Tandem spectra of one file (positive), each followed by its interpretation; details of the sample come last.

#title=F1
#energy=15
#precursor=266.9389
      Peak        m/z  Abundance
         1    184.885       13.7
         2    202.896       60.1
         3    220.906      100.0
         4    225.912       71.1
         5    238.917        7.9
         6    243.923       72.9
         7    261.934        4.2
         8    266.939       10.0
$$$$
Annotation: Likely inorganic or metal-containing ion.

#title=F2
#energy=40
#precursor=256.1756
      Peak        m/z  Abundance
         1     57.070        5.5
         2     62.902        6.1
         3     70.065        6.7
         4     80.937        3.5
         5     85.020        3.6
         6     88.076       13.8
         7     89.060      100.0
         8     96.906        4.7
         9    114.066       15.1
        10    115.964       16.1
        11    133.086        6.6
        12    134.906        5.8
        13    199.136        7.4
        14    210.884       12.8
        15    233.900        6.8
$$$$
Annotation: [M+NH4]+ of C10H22O6; best candidate, uncertain: pentaethylene glycol, OCCOCCOCCOCCOCCO. This spectrum alone may not be enough to confirm it.
Structure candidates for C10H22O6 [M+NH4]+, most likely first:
  pentaethylene glycol, OCCOCCOCCOCCOCCO (52%)
  not listed (48%)
Fragment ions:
  133.086 = C6H13O3+
  89.060 = C4H9O2+
  57.070 = C4H9+

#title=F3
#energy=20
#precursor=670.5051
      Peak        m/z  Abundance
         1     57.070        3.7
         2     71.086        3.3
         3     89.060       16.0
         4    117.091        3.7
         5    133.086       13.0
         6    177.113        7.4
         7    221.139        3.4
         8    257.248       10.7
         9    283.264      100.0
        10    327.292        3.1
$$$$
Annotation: Ion formula probably C41H68NO6+.
Fragment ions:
  283.264 = C18H35O2+
  257.248 = C16H33O2+

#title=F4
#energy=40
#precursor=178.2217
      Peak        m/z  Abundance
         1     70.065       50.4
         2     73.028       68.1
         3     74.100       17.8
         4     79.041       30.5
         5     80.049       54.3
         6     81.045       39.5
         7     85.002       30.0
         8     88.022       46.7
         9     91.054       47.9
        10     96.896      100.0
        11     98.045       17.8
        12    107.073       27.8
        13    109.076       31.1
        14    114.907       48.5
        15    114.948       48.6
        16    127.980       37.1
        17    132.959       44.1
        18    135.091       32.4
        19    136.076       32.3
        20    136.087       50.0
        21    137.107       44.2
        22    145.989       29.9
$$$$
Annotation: Formula: undetermined. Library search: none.

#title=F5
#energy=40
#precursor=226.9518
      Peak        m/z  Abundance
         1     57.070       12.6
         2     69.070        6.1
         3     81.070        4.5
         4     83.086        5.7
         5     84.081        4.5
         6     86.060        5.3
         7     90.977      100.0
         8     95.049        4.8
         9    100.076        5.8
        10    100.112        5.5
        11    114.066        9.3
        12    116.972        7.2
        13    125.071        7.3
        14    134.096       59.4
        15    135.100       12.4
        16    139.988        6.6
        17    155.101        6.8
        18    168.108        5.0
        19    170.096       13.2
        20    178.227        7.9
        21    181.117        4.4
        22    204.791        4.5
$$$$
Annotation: Formula: undetermined. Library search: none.

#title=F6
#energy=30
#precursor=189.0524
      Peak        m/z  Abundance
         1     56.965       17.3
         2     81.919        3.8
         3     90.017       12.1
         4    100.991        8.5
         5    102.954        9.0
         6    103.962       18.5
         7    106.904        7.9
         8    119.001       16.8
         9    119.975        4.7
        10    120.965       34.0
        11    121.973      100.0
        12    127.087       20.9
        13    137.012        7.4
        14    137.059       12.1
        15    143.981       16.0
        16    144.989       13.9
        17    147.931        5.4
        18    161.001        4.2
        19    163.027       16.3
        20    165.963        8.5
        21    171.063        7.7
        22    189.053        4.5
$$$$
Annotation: Likely inorganic or metal-containing ion. This scan alone may not settle the call.

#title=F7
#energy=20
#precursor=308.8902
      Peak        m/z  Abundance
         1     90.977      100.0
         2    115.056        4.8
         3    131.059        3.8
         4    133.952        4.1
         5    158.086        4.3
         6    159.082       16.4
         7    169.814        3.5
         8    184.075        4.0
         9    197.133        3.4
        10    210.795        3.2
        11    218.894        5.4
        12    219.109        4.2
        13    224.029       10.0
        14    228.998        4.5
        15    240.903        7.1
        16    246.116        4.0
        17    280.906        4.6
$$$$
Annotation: Likely inorganic or metal-containing ion. This scan alone may not settle the call.

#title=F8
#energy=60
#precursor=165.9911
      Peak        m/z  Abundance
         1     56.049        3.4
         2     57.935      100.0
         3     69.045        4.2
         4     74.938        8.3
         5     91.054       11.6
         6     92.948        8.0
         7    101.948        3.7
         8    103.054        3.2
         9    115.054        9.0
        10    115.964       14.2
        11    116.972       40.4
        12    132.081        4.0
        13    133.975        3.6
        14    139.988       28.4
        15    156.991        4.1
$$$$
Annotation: Likely inorganic or metal-containing ion.

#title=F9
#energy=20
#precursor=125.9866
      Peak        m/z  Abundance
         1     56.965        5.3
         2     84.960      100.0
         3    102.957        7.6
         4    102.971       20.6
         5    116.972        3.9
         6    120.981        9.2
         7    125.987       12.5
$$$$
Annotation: Likely calcium adduct ion: CaC3H4NO2+.

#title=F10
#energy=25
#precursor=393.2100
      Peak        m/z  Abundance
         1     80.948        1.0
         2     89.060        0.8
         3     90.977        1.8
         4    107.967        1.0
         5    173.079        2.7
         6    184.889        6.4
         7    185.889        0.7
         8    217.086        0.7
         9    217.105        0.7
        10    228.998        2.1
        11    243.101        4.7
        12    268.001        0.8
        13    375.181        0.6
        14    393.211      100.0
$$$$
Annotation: Ion C16H34NaO9+, likely [M+Na]+ of C16H34O9; structure open.

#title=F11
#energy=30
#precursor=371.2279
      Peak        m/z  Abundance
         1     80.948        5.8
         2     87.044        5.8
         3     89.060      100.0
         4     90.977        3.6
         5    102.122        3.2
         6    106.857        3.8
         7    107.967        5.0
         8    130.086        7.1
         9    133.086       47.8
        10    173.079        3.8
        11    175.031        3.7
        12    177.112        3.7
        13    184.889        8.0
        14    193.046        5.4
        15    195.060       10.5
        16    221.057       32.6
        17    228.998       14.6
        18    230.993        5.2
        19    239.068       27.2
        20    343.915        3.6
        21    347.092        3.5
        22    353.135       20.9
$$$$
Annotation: [M+H]+ of C16H34O9; best candidate, uncertain: Octaethylene glycol, OCCOCCOCCOCCOCCOCCOCCOCCO.
Structure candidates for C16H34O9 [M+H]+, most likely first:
  Octaethylene glycol, OCCOCCOCCOCCOCCOCCOCCOCCO (67%)
  not listed (33%)
Fragment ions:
  133.086 = C6H13O3+
  89.060 = C4H9O2+
  87.044 = C4H7O2+

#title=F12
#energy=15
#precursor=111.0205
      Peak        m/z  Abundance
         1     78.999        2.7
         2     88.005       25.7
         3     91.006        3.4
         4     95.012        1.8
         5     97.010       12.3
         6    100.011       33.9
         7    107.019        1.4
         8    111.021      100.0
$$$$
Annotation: Likely inorganic or metal-containing ion. This scan alone may not settle the call.

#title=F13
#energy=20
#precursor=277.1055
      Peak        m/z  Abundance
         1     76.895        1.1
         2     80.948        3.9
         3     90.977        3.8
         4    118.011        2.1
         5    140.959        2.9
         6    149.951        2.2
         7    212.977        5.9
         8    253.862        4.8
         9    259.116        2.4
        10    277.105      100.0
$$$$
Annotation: Likely inorganic or metal-containing ion. This scan alone may not settle the call.

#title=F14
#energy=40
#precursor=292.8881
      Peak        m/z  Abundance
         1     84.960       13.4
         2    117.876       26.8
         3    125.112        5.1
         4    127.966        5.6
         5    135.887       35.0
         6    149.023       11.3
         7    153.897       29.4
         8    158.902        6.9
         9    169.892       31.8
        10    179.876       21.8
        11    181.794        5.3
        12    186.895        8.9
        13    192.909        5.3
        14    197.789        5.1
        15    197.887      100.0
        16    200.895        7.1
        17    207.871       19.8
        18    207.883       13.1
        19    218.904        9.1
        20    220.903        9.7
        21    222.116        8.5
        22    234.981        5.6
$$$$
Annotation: Likely inorganic or metal-containing ion.

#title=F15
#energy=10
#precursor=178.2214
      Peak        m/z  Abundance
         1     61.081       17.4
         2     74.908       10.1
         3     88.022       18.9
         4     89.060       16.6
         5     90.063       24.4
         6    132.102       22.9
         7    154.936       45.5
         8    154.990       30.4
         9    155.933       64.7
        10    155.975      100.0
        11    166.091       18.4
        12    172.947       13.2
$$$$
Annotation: Formula: undetermined. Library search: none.

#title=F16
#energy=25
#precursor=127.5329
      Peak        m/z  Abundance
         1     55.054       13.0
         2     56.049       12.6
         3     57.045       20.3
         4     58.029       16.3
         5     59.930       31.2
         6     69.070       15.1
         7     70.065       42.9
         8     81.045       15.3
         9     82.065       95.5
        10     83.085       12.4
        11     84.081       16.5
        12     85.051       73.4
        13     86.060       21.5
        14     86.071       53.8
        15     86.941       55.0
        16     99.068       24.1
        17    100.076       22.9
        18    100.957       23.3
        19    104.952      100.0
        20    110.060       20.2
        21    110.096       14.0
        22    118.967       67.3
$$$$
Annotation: Formula: undetermined. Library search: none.

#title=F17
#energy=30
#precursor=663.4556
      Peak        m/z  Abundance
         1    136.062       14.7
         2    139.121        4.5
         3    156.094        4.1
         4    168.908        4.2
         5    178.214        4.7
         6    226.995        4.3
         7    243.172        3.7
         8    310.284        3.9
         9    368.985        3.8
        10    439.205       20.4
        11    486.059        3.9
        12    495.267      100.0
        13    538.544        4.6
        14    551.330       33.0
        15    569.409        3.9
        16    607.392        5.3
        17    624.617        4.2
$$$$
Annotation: Small ions: 136.062 C5H6N5+. Formula: undetermined. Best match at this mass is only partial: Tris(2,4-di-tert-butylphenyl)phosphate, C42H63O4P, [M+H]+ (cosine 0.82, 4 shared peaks).

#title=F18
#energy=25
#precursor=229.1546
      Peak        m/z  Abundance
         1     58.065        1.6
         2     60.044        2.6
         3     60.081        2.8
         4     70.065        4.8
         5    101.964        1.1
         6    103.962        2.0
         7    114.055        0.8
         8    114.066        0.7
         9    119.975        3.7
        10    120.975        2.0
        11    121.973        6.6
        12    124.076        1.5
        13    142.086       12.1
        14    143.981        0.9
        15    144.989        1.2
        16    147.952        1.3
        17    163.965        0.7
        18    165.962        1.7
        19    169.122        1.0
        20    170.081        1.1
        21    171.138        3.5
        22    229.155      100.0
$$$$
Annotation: Ion formula probably C11H21N2O3+. This spectrum alone may not be enough to confirm it.
Structure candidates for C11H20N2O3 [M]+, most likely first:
  Tmap, CC(C(=O)N1CCCC1C(=O)[O-])[N+](C)(C)C (49%)
  not listed (51%)
Fragment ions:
  229.155 = C11H21N2O3+ (precursor)
  171.138 = C10H19O2+
  170.081 = C8H12NO3+
  169.122 = C10H17O2+
  142.086 = C7H12NO2+
  124.076 = C7H10NO+
  114.055 = C5H8NO2+
  70.065 = C4H8N+
  60.081 = C3H10N+
  60.044 = C2H6NO+
  58.065 = C3H8N+

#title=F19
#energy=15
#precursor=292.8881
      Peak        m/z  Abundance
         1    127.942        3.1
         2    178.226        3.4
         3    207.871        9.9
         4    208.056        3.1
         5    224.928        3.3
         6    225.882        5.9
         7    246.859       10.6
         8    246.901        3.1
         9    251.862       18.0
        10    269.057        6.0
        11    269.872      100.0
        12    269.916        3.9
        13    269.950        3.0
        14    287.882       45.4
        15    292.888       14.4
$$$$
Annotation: Likely inorganic or metal-containing ion.

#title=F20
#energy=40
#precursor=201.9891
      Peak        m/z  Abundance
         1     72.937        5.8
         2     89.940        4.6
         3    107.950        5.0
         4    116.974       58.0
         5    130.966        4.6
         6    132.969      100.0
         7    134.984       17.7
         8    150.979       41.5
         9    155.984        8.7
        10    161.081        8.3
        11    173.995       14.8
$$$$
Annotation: Likely inorganic or metal-containing ion.

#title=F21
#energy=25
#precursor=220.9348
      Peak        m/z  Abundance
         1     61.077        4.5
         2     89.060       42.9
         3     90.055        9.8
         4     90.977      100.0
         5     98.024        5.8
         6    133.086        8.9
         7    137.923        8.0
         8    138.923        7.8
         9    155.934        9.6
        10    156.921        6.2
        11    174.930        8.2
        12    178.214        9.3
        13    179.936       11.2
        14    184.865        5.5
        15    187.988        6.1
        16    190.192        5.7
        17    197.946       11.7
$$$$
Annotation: Likely inorganic or metal-containing ion.

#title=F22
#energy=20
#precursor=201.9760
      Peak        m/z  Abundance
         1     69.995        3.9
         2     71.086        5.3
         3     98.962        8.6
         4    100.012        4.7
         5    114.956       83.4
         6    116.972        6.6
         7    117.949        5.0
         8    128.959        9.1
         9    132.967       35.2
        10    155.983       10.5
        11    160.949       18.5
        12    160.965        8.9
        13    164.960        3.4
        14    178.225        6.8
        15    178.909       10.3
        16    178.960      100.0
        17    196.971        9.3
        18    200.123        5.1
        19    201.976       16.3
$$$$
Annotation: Likely inorganic or metal-containing ion.

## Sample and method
Organism listed for the study: Homo sapiens
Study: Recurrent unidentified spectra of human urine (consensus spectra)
